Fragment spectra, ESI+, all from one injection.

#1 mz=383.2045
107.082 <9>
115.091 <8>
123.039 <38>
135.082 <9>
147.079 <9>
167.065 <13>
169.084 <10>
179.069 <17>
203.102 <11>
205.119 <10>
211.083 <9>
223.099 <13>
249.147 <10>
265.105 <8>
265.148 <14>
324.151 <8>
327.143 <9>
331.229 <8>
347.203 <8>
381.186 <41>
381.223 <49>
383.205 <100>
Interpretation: Best ion formula, uncertain: C18H32NaO7+. The call may need more than this one scan. Retention 3.1 min.

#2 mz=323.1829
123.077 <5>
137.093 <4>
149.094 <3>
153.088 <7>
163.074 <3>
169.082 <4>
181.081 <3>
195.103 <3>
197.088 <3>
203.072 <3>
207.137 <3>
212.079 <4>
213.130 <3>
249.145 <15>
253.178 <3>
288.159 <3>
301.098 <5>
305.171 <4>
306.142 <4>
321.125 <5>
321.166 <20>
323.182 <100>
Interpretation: Neutral losses: H2O to 305.171. Formula: undetermined. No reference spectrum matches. Retention 3.1 min.

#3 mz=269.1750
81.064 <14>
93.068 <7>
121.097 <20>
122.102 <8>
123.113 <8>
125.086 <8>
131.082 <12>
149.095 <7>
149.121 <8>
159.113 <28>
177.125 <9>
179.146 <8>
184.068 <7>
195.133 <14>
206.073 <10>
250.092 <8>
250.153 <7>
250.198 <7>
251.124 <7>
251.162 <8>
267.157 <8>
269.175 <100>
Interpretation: Best ion formula, uncertain: C15H25O4+. Retention 3.3 min.

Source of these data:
Sample origin: Homo sapiens
Instrument: maXis
Clinical group: healthy
Material: skin
Data set: DrugMetabolism
Tags: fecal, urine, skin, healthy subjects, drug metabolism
